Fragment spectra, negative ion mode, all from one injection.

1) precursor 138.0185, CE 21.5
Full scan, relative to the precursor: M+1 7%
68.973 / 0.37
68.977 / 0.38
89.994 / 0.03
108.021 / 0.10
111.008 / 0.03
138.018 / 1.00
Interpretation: Likely inorganic or metal-containing ion. A better scan would help confirm this. Estimated probability 0.78. Observed at 17.3 min.

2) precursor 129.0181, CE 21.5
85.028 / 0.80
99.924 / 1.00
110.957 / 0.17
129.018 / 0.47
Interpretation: Likely inorganic or metal-containing ion. A better scan would help confirm this. Estimated probability 0.78. The spectrum may be mixed. Observed at 17.3 min.

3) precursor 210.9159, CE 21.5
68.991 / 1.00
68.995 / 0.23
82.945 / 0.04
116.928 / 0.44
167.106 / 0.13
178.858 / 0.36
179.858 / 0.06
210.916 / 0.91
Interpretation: Likely inorganic or metal-containing ion. A better scan would help confirm this. Estimated probability 0.78. Observed at 17.3 min.

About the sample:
Species: Solanum lycopersicum
MS platform: Thermo Q Exactive Plus Orbitrap
Preparation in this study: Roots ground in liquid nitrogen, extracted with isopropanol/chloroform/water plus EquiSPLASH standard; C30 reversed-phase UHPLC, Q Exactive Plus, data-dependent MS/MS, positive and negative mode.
Sample: extract: isopropanol/chloroform/methanol lipid extraction; material: roots; strain: Moneymaker; treatment: hypoxia (48 h waterlogging); method: C30 reversed phase, negative mode
Project: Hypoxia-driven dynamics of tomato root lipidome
